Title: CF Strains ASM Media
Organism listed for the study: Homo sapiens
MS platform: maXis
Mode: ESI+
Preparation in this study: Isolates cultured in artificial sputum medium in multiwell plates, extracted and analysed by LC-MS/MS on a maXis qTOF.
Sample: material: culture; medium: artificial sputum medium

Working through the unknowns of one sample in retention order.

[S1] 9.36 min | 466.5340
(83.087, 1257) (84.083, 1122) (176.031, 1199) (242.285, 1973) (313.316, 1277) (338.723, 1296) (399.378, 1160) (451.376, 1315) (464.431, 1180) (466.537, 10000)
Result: Ion formula probably C32H68N+.

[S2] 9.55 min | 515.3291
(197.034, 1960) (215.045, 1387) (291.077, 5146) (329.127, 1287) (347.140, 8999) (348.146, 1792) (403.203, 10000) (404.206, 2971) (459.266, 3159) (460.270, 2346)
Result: C31H48O4P+; most likely C31H47O4P as [M+H]+. No structure assigned. Confidence 0.85.
Structure candidates for C31H47O4P [M+H]+, most likely first: 6% CC(=O)CP(=O)(Oc1ccc(C(C)(C)C)cc1C(C)(C)C)Oc1ccc(C(C)(C)C)cc1C(C)(C)C (in silico); 6% CC(C)(C)c1cc2c(c(C(C)(C)C)c1)OP(=O)(O)Oc1c(cc(C(C)(C)C)cc1C(C)(C)C)CCC2; 88% other
Peaks: 215.045 C9H12O4P+; 291.077 C15H16O4P+; 347.140 C19H24O4P+; 403.203 C23H32O4P+; 459.266 C27H40O4P+ (loss of C4H8)

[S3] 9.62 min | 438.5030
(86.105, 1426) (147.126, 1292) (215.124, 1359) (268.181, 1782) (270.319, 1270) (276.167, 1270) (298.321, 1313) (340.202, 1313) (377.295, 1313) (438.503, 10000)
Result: Ion formula probably C30H64N+. A better scan would help confirm this. Some main peaks are unassigned, so the spectrum may be mixed.

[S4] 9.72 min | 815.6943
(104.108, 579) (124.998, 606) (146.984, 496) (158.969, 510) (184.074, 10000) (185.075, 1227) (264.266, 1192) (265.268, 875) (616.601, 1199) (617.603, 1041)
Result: Probably SM 42:1;O2, C47H95N2O6P, as [M+H]+. Confidence 0.75.
Peaks: 104.108 C5H14NO+; 124.998 C4HN2O3+; 146.984 C4H4O4P+; 184.074 C5H15NO4P+; 616.601 C41H78NO2+

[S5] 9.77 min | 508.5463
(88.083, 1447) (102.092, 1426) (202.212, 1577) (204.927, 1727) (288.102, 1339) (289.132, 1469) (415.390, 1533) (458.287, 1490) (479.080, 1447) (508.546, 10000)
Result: Ion formula probably C34H70NO+. A better scan would help confirm this. Some main peaks are unassigned, so the spectrum may be mixed.

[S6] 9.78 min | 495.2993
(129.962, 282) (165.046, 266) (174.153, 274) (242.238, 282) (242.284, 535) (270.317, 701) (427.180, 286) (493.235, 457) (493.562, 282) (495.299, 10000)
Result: Ion formula C29H45NaO3P+; adduct and structure open. Another ion of the same compound would help confirm this.

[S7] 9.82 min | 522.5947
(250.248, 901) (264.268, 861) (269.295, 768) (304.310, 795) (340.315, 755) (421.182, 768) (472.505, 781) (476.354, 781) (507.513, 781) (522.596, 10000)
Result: Ion formula probably C36H76N+. A better scan would help confirm this.

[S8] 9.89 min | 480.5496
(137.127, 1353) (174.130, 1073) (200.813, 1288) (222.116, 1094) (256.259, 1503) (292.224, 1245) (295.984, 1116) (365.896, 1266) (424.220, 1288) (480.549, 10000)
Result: Ion formula probably C33H70N+. A better scan would help confirm this. Some main peaks are unassigned, so the spectrum may be mixed.

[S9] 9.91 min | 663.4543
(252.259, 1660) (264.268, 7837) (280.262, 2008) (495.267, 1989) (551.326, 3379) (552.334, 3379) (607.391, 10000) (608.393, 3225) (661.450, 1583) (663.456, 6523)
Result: Tentatively Tris(2,4-di-tert-butylphenyl)phosphate, CC(C)(C)c1ccc(OP(=O)(Oc2ccc(C(C)(C)C)cc2C(C)(C)C)Oc2ccc(C(C)(C)C)cc2C(C)(C)C)c(C(C)(C)C)c1 or a related isomer (C42H63O4P, [M+H]+).

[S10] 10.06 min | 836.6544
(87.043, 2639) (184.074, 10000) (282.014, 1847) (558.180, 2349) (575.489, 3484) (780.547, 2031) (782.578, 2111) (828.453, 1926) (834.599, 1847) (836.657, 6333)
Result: Ion formula probably C49H91NO7P+.

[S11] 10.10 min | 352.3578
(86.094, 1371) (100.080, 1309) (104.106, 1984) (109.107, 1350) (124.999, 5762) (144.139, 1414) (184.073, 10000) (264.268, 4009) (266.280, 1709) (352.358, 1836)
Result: By mass alone: 144.139 C8H18NO+, 104.106 C5H14NO+. No confident formula. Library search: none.

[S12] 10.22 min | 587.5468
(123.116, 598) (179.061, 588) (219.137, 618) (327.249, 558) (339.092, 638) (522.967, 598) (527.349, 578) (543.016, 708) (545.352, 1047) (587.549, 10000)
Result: Ion formula probably C36H72N2NaO2+. Another ion of the same compound would help confirm this.

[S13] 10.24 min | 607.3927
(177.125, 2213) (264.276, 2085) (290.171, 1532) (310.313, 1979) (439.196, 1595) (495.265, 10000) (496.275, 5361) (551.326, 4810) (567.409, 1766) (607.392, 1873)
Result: Precursor loses C4H8 to 551.326. No confident formula. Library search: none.

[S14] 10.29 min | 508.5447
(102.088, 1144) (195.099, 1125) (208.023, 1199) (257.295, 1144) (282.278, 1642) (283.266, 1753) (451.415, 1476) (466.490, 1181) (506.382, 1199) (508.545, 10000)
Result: Ion formula probably C34H70NO+. A better scan would help confirm this. Some main peaks are unassigned, so the spectrum may be mixed.

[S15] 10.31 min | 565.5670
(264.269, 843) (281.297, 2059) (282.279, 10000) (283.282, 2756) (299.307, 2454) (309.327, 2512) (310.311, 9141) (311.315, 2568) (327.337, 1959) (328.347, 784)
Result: Likely N-[2-(hexadecanoylamino)ethyl]octadecanamide, CCCCCCCCCCCCCCCCCC(=O)NCCNC(=O)CCCCCCCCCCCCCCC or a close isomer (C36H72N2O2, [M+H]+). Confidence 0.72.
Structure candidates for C36H72N2O2 [M+H]+, most likely first: 72% N-[2-(hexadecanoylamino)ethyl]octadecanamide, CCCCCCCCCCCCCCCCCC(=O)NCCNC(=O)CCCCCCCCCCCCCCC; 28% other
Peaks: 264.269 C18H34N+; 281.297 C18H37N2+; 282.279 C18H36NO+; 299.307 C18H39N2O+; 309.327 C20H41N2+; 310.311 C20H40NO+; 327.337 C20H43N2O+

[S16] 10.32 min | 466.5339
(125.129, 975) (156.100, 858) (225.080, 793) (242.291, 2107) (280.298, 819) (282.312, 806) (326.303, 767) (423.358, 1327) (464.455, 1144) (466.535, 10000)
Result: Ion formula probably C32H68N+. A better scan would help confirm this.

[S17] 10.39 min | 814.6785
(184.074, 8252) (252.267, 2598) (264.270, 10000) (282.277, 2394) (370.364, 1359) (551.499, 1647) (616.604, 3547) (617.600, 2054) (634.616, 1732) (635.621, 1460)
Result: Precursor loses C6H12O6 to 634.616. No confident formula. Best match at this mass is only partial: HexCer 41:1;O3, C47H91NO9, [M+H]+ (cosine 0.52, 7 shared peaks).

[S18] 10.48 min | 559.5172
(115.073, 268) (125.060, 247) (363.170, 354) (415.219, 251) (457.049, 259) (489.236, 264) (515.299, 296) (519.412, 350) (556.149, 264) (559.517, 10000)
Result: Ion formula probably C34H68N2NaO2+. Another ion of the same compound would help confirm this.

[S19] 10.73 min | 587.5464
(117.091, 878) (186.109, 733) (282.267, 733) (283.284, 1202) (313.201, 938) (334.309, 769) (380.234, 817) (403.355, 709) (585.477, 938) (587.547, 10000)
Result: Ion formula C36H72N2NaO2+; adduct and structure open. Another ion of the same compound would help confirm this.

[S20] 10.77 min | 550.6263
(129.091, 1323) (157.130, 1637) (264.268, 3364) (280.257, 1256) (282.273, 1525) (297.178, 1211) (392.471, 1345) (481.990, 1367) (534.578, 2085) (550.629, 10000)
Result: Ion formula probably C38H80N+. A better scan would help confirm this. Some main peaks are unassigned, so the spectrum may be mixed.

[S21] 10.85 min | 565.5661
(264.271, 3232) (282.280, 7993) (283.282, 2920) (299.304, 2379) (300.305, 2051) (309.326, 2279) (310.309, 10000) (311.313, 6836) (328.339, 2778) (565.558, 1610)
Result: Tentatively N-[2-(hexadecanoylamino)ethyl]octadecanamide, CCCCCCCCCCCCCCCCCC(=O)NCCNC(=O)CCCCCCCCCCCCCCC or a related isomer (C36H72N2O2, [M+H]+). Confidence 0.61.
Structure candidates for C36H72N2O2 [M+H]+, most likely first: 61% N-[2-(hexadecanoylamino)ethyl]octadecanamide, CCCCCCCCCCCCCCCCCC(=O)NCCNC(=O)CCCCCCCCCCCCCCC; 39% other
Peaks: 264.271 C18H34N+; 282.280 C18H36NO+; 299.304 C18H39N2O+; 309.326 C20H41N2+; 310.309 C20H40NO+

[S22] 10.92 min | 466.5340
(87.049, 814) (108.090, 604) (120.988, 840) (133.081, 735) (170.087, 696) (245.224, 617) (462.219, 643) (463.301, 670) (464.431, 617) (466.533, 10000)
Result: Ion formula probably C32H68N+.

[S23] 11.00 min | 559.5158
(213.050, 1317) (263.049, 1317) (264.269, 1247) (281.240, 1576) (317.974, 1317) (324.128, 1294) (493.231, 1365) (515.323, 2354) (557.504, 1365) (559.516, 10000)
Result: Ion formula probably C34H68N2NaO2+. Another ion of the same compound would help confirm this.

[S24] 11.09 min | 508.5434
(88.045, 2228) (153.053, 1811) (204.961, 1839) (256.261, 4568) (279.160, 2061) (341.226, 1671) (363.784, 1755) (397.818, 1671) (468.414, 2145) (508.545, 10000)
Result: Ion formula probably C34H70NO+. A better scan would help confirm this.

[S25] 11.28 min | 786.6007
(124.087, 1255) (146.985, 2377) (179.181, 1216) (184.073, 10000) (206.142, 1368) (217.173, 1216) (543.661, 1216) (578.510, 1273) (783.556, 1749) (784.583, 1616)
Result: Ion formula probably C44H85NO8P+. Likely class: Glycerophospholipids. Confidence 0.75.
Peaks: 146.985 C4H4O4P+; 179.181 C13H23+; 184.073 C5H15NO4P+

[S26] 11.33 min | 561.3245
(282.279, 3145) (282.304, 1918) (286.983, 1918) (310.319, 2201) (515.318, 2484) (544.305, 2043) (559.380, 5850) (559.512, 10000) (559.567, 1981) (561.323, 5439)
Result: Precursor loses CH2O2 to 515.318. No confident formula. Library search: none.

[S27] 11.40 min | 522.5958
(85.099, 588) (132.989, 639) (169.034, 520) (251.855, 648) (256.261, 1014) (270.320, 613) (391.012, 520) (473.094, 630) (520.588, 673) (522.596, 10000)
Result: Ion formula probably C36H76N+. A better scan would help confirm this.

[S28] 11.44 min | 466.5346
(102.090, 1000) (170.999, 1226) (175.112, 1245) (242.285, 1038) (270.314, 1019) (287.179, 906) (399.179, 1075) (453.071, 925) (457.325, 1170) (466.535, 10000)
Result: Ion formula probably C32H68N+.

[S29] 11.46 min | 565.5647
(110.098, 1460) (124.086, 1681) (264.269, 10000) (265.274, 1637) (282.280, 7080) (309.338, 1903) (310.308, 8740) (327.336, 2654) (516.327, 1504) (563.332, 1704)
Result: Tentatively N-[2-(hexadecanoylamino)ethyl]octadecanamide, CCCCCCCCCCCCCCCCCC(=O)NCCNC(=O)CCCCCCCCCCCCCCC or a related isomer (C36H72N2O2, [M+H]+). A better scan would help confirm this. Confidence 0.60.
Structure candidates for C36H72N2O2 [M+H]+, most likely first: 60% N-[2-(hexadecanoylamino)ethyl]octadecanamide, CCCCCCCCCCCCCCCCCC(=O)NCCNC(=O)CCCCCCCCCCCCCCC; 40% other
Peaks: 264.269 C18H34N+; 282.280 C18H36NO+; 310.308 C20H40NO+; 327.336 C20H43N2O+

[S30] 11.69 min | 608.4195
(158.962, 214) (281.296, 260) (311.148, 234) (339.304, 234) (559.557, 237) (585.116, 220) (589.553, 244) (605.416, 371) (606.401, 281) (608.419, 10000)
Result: Ion formula probably C38H55N3NaO2+. Another ion of the same compound would help confirm this.
